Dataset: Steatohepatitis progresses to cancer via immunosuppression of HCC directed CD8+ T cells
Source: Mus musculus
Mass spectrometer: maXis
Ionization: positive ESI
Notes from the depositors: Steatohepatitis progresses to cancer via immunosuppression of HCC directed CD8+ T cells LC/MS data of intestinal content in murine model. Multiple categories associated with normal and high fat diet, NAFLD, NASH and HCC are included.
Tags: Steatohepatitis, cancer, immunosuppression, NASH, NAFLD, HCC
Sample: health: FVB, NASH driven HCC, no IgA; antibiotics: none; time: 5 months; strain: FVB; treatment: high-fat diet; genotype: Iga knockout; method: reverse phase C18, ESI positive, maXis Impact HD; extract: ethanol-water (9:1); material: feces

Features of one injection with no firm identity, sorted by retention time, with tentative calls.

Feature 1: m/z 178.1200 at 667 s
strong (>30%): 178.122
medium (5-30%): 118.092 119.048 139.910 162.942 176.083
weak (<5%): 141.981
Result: Composition C11H16NO+; not identified further. This scan alone may not settle the call.

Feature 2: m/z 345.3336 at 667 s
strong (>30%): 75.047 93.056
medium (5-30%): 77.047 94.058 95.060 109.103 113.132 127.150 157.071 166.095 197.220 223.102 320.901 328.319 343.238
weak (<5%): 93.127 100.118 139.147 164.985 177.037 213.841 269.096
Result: Likely the lipid MG O-18:0 (C21H44O3, [M+H]+). This scan alone may not settle the call. (p = 0.80).
Peaks:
  93.056 C3H9O3+
  113.132 C8H17+
  139.147 C10H19+

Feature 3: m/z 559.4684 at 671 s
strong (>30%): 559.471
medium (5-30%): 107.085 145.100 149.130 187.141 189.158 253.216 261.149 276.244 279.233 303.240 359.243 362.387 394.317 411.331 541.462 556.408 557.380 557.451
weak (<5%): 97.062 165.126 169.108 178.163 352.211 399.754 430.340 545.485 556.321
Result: Ion formula probably C36H63O4+.

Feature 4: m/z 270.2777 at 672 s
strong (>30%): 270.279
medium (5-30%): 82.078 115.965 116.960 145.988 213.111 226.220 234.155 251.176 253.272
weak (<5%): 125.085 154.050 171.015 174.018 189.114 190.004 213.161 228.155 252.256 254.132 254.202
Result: Composition C17H36NO+; not identified further. This scan alone may not settle the call.

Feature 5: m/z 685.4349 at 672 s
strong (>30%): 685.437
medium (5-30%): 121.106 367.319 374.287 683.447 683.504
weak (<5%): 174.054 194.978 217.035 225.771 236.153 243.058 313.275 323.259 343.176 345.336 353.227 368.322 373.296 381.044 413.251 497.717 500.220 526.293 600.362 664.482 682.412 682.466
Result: Composition C42H63NaO4P+; not identified further. This ion alone may not settle the call.

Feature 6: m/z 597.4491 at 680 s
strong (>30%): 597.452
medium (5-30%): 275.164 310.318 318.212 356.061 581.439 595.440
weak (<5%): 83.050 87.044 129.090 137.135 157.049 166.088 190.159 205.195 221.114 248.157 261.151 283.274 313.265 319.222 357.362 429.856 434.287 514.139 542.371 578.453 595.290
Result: Ion formula probably C38H61O5+. This scan alone may not settle the call.

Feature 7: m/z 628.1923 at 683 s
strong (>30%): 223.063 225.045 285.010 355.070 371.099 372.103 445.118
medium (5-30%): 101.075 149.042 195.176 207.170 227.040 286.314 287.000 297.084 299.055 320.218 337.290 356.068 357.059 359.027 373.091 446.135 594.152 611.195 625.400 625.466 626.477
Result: Reads as siloxane background ion. This scan alone may not settle the call. (p = 0.93)

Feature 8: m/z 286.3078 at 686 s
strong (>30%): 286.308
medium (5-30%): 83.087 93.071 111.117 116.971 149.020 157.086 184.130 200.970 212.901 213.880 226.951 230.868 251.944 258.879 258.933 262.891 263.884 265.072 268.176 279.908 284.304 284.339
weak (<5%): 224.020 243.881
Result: Ion formula probably C18H40NO+. This scan alone may not settle the call.

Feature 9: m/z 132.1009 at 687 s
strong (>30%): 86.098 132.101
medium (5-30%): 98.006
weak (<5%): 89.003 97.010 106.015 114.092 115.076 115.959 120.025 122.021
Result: [M+H]+ of C6H13NO2; a weak lead is Leucine, CC(C)CC(N)C(=O)O or something close to it. Class: Carboxylic acids and derivatives. (p = 0.52).
Peaks:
  86.098 C5H12N+ (CH2O2 lost)
  114.092 C6H12NO+ (H2O lost)
  115.076 C6H11O2+ (NH3 lost)
  132.101 precursor
Chance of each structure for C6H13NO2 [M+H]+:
  Leucine, CC(C)CC(N)C(=O)O, p=0.52
  Isoleucine, CCC(C)C(N)C(=O)O, p=0.07
  something else, p=0.41

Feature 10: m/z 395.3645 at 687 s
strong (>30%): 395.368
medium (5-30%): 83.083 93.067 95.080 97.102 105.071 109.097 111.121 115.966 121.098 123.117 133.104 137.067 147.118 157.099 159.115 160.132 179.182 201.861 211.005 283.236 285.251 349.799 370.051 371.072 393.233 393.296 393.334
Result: Ion formula probably C29H47+. This scan alone may not settle the call. Some main peaks are unassigned, so the spectrum may be mixed.

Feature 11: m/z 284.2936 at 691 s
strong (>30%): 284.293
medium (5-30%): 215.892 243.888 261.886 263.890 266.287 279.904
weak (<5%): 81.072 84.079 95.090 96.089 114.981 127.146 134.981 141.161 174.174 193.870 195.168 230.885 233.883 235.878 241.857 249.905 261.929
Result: Ion formula probably C18H38NO+.

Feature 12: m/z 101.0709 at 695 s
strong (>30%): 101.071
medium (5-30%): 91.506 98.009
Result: Ion formula probably C4H9N2O+. This scan alone may not settle the call.

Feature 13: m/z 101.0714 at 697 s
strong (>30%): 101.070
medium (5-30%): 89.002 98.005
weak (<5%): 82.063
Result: Ion formula probably C4H9N2O+. This scan alone may not settle the call.

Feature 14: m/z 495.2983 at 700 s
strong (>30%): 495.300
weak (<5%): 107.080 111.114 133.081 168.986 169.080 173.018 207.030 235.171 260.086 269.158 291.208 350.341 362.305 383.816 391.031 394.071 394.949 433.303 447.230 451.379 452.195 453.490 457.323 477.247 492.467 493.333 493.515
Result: Composition C29H45NaO3P+; not identified further. This ion alone may not settle the call.

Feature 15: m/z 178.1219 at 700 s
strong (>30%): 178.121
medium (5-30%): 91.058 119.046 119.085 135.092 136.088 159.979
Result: Composition C11H16NO+; not identified further. This scan alone may not settle the call.

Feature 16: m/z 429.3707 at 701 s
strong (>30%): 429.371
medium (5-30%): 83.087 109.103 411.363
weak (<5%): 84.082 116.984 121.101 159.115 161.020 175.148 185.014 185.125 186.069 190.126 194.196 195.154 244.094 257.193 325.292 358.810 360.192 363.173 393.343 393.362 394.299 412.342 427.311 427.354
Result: Losses from the precursor: NH3 to 412.342, H2O to 411.363.

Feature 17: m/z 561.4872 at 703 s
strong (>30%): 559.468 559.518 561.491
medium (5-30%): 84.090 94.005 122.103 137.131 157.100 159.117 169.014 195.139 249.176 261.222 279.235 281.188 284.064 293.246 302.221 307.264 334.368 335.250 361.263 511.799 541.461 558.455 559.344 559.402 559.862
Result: Ion formula probably C36H65O4+. This scan alone may not settle the call.

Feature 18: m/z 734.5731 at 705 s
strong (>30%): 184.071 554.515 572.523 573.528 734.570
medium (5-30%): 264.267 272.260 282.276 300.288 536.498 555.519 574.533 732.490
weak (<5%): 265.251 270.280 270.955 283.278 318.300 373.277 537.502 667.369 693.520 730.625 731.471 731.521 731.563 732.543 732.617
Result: Candidate ion formulas, none certain: C47H76NO5+ (score 0.09, explains 77%). Losses from the precursor: C6H10O5 to 572.523, C6H12O6 to 554.515.

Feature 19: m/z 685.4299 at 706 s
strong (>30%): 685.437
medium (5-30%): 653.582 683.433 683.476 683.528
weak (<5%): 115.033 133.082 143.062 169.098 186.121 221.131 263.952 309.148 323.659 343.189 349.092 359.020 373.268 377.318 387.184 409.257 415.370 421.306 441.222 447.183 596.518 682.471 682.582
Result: Composition C42H63NaO4P+; not identified further. This ion alone may not settle the call.
